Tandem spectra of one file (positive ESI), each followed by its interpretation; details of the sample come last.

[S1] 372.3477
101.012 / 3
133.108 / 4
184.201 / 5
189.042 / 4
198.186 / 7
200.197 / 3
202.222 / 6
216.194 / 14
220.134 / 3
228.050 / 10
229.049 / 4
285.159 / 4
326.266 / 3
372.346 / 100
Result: Tentative composition C22H46NO3+. A better scan would help confirm this. Eluted at 296 s.

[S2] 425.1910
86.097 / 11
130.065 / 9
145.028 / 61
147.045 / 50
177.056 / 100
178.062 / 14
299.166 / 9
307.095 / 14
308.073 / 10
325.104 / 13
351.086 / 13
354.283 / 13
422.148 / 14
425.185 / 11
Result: Low-mass fragments fit 130.065 C9H8N+. Eluted at 298 s.

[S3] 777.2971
177.052 / 4
177.087 / 3
270.127 / 3
285.122 / 15 (C16H17N2O3+)
286.121 / 4
299.137 / 100 (C14H21NO6+•)
300.142 / 25
301.103 / 4 (C12H17N2O7+)
301.127 / 4 (C14H21O7+)
303.135 / 22 (C19H17N3O+•)
461.152 / 7 (C17H25N4O11+)
476.181 / 4 (C26H26N3O6+)
479.177 / 5
601.273 / 5
Result: Likely formula C39H44N4O13 ([M+H]+, ion C39H45N4O13+). Class: Tetrapyrroles and derivatives. A better scan would help confirm this. Estimated probability 0.72. Eluted at 299 s.

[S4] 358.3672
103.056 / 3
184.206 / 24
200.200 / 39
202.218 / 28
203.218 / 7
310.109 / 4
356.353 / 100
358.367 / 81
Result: Composition C22H48NO2+; not identified further. A better scan would help confirm this. Eluted at 300 s.

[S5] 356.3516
95.086 / 4 (C7H11+)
110.076 / 2
137.132 / 3 (C10H17+)
160.044 / 2
161.132 / 2 (C12H17+)
184.205 / 18
185.211 / 2
198.190 / 5
199.188 / 2
200.201 / 40 (C12H26NO+)
201.207 / 5
202.216 / 30 (C12H28NO+)
203.212 / 4
356.351 / 100 (precursor)
Result: Composition C22H46NO2+; not identified further. A better scan would help confirm this. Estimated probability 0.95. Eluted at 303 s.

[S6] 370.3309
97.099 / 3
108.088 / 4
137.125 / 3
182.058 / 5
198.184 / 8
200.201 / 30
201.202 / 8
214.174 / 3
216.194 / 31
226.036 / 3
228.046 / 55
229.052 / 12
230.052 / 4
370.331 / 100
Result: Tentative composition C22H44NO3+. Eluted at 303 s.

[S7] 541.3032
116.070 / 19 (C5H10NO2+)
120.079 / 17
138.091 / 73 (C8H12NO+)
140.108 / 14
207.148 / 14 (C12H19N2O+)
235.142 / 10
251.175 / 100 (C14H23N2O2+)
252.178 / 11
263.141 / 16 (C17H17N3+•)
279.170 / 47 (C15H23N2O3+)
439.305 / 9 (C26H39N4O2+)
451.290 / 13
457.309 / 14
487.314 / 9
Result: Tentative composition C29H41N4O6+. A better scan would help confirm this. Estimated probability 0.70. Eluted at 306 s.

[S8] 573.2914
116.071 / 14
120.079 / 10
146.110 / 4
170.081 / 14 (C8H12NO3+)
172.094 / 12
191.108 / 4
204.099 / 5
239.137 / 6
253.200 / 8
263.136 / 19
283.166 / 100 (C17H21N3O+•)
284.166 / 17
311.163 / 14
458.236 / 4
Result: Tentative composition C29H41N4O8+. A better scan would help confirm this. Estimated probability 0.77. Eluted at 306 s.

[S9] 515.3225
107.088 / 5
110.069 / 5
112.112 / 37 (C7H14N+)
116.072 / 9
145.028 / 4 (C9H5O2+)
146.097 / 28 (C10H12N+)
188.072 / 5
229.154 / 5 (C11H21N2O3+)
231.121 / 4
231.184 / 5
259.179 / 100 (C16H23N2O+)
260.186 / 16 (C13H26NO4+)
261.184 / 7
287.174 / 27 (C17H23N2O2+)
Result: Likely formula C28H42N4O5 ([M+H]+, ion C28H43N4O5+). Class: Carboxylic acids and derivatives. Estimated probability 0.82. Eluted at 306 s.

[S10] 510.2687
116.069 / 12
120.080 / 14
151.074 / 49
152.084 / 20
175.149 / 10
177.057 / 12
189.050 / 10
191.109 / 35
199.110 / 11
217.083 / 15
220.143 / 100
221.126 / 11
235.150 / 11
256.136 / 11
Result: Low-mass fragments fit 120.080 C8H10N+. Eluted at 309 s.

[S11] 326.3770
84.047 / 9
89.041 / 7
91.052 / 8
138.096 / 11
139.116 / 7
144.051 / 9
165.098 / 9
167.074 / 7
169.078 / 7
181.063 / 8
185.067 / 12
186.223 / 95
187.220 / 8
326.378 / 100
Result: Tentative composition C22H48N+. Eluted at 310 s.

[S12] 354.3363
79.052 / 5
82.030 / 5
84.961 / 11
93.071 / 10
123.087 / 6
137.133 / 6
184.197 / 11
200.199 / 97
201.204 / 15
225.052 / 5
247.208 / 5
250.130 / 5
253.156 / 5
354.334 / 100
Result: Composition C22H44NO2+; not identified further. A better scan would help confirm this. Eluted at 312 s.

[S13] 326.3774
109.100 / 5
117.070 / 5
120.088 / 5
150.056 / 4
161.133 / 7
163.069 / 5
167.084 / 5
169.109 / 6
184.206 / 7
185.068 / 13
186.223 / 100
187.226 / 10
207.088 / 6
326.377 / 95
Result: Tentative composition C22H48N+. Eluted at 312 s.

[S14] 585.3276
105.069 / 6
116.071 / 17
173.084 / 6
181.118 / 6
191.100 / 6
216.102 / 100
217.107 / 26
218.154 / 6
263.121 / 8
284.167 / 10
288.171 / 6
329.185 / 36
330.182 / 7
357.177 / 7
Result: Low-mass fragments fit 116.071 C5H10NO2+, 105.069 C8H9+. Eluted at 314 s.

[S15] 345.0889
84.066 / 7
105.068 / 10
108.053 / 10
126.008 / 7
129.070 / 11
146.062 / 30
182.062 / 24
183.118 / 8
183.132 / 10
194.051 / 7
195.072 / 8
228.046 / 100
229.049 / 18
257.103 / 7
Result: Low-mass fragments fit 129.070 C10H9+. Eluted at 315 s.

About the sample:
Species: Mus musculus
MS platform: maXis
Preparation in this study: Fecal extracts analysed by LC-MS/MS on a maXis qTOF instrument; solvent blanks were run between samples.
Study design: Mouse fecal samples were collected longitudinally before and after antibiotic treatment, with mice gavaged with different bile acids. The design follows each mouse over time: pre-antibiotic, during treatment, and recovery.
Time: 48 hours
Material: feces
Treatment: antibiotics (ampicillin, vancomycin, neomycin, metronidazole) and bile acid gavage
Method: maXis qTOF, LC-MS/MS
Project: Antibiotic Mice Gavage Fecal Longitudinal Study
